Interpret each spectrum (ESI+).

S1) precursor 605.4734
- 209.1142; 23 = C10H18NaO3+
- 249.1467; 25 = C13H22NaO3+
- 320.2285; 5
- 321.2360; 6
- 347.2148; 7
- 349.2347; 100 = C19H34NaO4+
- 350.2370; 22
- 588.5797; 4
- 603.4576; 30
- 605.4733; 74 = precursor
Best ion formula, uncertain: C35H66NaO6+. tR 8.8 min.

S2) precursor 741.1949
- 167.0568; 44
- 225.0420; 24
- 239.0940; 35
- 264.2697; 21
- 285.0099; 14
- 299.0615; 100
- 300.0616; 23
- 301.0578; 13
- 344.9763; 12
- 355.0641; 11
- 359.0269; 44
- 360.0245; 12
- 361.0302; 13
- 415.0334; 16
Likely siloxane background ion. tR 8.9 min.

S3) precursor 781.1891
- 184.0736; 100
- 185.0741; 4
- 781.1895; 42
Likely siloxane background ion. A better scan would help confirm this. tR 8.9 min.

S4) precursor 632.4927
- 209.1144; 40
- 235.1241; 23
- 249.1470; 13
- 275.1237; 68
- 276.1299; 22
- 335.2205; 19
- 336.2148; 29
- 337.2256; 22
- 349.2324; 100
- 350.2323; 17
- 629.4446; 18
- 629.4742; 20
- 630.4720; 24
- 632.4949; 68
Best ion formula, uncertain: C39H67O6+. The selected precursor is its M+1 isotope peak. tR 9.0 min.

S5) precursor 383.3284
- 95.0852; 8 = C7H11+
- 107.0864; 6 = C8H11+
- 109.1026; 6
- 135.1180; 14 = C10H15+
- 147.0805; 6 = C10H11O+
- 149.0977; 9
- 149.1343; 9
- 157.1019; 8 = C12H13+
- 161.0966; 19 = C11H13O+
- 163.1120; 11 = C11H15O+
- 163.1512; 10
- 175.1114; 21 = C12H15O+
- 247.2413; 34 = C18H31+ loss of C9H12O
- 383.3288; 100 = precursor
[M+H]+ of C27H42O; best candidate, uncertain: CC(C)CCCC(C)C1CCC2C3=CC=C4CC(=O)CCC4(C)C3CCC21C. Class: Steroids and steroid derivatives. tR 9.0 min.
Candidates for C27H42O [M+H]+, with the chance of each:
  CC(C)CCCC(C)C1CCC2C3=CC=C4CC(=O)CCC4(C)C3CCC21C (0.65)
  3,5-cholestadien-7-one, CC(C)CCCC(C)C1CCC2C3C(=O)C=C4C=CCCC4(C)C3CCC12C (0.10)
  not listed (0.25)

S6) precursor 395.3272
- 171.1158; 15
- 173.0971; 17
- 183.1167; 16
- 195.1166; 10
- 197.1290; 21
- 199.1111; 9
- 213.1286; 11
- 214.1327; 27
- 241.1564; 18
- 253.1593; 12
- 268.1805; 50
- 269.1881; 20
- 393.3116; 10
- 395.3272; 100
Tentative formulas, best first: C26H44NaO+ (score 0.17, explains 86%). tR 9.0 min.

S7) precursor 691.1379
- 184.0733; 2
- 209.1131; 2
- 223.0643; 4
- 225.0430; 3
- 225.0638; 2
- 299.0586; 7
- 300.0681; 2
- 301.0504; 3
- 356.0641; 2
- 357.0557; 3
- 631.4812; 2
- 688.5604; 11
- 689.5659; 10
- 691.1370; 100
Likely inorganic or metal-containing ion. A better scan would help confirm this. tR 9.1 min.

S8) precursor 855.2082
- 223.0681; 1
- 247.1259; 1
- 299.0667; 1 = C18H12NaO3+
- 300.0634; 1 = C16H12O6+•
- 355.0695; 2
- 356.0687; 2 = C22H12O5+•
- 357.0646; 2
- 359.0337; 1
- 360.0333; 1 = C13H12O12+•
- 361.0245; 1
- 371.0995; 1 = C16H19O10+
- 373.0966; 1
- 853.5261; 1
- 855.2069; 100 = precursor
Best ion formula, uncertain: C42H40NaO18+. A better scan would help confirm this. tR 9.2 min.

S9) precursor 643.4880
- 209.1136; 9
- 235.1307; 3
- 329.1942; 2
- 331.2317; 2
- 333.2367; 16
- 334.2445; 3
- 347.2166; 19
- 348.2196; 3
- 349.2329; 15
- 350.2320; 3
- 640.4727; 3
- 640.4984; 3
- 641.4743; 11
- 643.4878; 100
Tentative formulas, best first: C35H67N2O8+ (score 0.15, explains 92%). tR 9.2 min.

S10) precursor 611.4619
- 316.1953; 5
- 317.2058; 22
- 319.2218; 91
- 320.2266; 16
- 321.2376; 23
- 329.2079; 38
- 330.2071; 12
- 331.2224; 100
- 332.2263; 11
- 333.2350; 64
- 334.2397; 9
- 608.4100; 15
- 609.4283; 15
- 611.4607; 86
Best ion formula, uncertain: C37H64NaO5+. A better scan would help confirm this. tR 9.4 min.

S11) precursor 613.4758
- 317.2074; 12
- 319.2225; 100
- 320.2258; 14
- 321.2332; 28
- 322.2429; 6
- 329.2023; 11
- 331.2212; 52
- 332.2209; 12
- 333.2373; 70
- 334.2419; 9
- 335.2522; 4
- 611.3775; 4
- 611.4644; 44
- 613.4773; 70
Tentative formulas, best first: C34H65N2O7+ (score 0.25, explains 88%). tR 9.4 min.

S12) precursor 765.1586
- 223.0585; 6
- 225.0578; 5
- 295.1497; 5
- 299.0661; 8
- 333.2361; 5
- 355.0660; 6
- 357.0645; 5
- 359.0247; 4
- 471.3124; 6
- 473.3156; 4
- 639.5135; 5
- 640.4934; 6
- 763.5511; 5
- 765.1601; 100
Likely siloxane background ion. A better scan would help confirm this. tR 9.5 min.

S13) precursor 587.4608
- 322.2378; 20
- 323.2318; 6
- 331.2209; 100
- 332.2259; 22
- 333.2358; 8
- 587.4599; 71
Tentative formulas, best first: C32H63N2O7+ (score 0.16, explains 62%). tR 9.6 min.

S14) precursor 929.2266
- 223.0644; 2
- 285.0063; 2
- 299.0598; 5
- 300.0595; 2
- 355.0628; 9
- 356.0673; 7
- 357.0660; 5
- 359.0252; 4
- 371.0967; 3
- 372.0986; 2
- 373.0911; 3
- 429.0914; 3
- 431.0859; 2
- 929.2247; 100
Likely siloxane background ion. tR 9.6 min.

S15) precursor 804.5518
- 125.0913; 7
- 146.9821; 31
- 184.0743; 100 = C5H15NO4P+
- 209.1143; 7
- 478.3542; 9 = C28H48NO5+
- 506.3655; 6 = C33H48NO3+
- 599.5105; 8
- 621.4807; 37
- 622.4813; 13
- 745.4775; 24 = C43H70O8P+ loss of C3H9N
- 746.5068; 7
- 800.6110; 9
- 801.6077; 9
- 802.6090; 7
C46H79NO8P+; most likely C46H78NO8P as [M+H]+. No structure assigned. tR 9.6 min.

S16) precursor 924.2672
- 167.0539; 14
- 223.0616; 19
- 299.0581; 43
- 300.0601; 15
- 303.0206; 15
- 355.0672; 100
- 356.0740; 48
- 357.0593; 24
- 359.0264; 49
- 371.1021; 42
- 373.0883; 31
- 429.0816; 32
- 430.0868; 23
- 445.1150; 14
Likely siloxane background ion. tR 9.7 min.

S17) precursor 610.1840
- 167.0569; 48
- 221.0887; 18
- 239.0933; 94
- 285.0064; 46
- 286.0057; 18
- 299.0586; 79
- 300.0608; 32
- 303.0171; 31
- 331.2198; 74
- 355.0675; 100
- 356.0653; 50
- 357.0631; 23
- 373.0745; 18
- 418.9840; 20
Likely siloxane background ion. tR 9.7 min.

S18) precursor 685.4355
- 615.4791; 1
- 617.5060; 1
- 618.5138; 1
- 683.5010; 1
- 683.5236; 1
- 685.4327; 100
Best ion formula, uncertain: C42H63NaO4P+. Another ion of the same compound would help confirm this. tR 9.7 min.

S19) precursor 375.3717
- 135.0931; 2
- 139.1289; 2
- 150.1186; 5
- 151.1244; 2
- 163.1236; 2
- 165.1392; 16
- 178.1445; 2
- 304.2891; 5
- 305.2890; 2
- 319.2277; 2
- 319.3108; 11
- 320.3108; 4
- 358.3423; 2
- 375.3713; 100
Precursor loses C4H8 to 319.3108. Tentative formulas, best first: C25H47N2+ (score 0.70, explains 33%). If right, neutral C25H46N2, [M+H]+. Assuming C25H47N2+: peaks explained: 319.3108 C21H39N2+, 165.1392 C10H17N2+, 163.1236 C10H15N2+. tR 9.7 min.

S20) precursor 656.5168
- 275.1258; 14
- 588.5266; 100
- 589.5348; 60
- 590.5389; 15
Likely inorganic or metal-containing ion. tR 9.9 min.

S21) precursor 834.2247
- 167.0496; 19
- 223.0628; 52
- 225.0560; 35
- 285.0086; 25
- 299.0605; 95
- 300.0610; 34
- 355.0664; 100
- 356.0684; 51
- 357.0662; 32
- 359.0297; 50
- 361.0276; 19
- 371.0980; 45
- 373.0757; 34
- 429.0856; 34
Likely siloxane background ion. tR 9.9 min.

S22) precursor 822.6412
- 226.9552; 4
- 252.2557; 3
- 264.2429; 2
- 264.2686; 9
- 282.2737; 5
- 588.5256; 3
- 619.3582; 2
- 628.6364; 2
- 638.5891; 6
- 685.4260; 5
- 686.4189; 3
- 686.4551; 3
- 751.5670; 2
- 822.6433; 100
Best ion formula, uncertain: C46H89NNaO9+. A better scan would help confirm this. tR 10.0 min.

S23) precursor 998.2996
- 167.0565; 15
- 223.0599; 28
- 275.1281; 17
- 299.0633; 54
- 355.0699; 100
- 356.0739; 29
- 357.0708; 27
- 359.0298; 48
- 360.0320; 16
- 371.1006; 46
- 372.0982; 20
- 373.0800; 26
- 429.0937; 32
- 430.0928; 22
Likely siloxane background ion. tR 10.1 min.

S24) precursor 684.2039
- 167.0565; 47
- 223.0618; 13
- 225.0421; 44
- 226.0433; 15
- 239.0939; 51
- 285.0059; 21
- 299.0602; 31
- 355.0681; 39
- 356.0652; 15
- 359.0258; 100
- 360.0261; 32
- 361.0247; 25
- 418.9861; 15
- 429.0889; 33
Likely siloxane background ion. tR 10.2 min.

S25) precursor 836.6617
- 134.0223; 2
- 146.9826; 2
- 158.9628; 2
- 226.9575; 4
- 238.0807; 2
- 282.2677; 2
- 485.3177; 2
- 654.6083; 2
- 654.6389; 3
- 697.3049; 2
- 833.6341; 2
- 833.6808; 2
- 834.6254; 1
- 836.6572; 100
Best ion formula, uncertain: C47H91NNaO9+. Another ion of the same compound would help confirm this. tR 10.4 min.

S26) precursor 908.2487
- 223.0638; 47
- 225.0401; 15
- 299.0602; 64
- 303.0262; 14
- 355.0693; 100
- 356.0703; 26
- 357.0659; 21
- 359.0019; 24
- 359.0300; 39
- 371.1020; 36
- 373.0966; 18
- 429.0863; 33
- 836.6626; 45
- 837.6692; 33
Likely siloxane background ion. tR 10.5 min.

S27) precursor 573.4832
- 187.1346; 6
- 189.1114; 9 = C9H17O4+
- 191.1343; 8
- 264.2745; 15
- 268.2982; 7
- 275.2046; 10
- 290.2273; 6
- 307.2231; 14 = C17H32NaO3+
- 308.2120; 9
- 317.2435; 100 = C19H34NaO2+
- 318.2489; 37
- 540.4650; 6
- 571.5129; 11
- 573.4758; 23
Best ion formula, uncertain: C35H66NaO4+. A better scan would help confirm this. tR 10.5 min.

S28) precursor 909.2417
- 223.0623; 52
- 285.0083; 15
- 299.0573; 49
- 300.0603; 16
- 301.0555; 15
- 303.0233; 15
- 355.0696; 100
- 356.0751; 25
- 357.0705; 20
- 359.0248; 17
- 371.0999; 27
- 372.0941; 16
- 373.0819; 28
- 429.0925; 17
Likely siloxane background ion. tR 10.6 min.

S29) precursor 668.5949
- 135.1204; 5
- 158.9625; 8
- 305.2468; 10
- 306.2369; 6
- 317.2458; 28
- 318.2431; 23 = C20H32NO2+
- 319.2475; 5
- 331.2268; 7
- 599.5129; 9
- 601.5145; 5
- 651.5823; 6
- 666.4768; 5
- 668.5927; 100 = precursor
Probably Cer 42:3;O2, C42H79NO3, as [M+Na]+. Another ion of the same compound would help confirm this. tR 10.6 min.

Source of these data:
Source given for the study: animalia
MS platform: maXis
Preparation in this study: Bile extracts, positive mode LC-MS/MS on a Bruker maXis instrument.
Method: positive mode LC-MS/MS, maXis
Material: bile
Project: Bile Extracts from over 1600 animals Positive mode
Keywords: Bile Acids, Animals, Bile Salts
Accession: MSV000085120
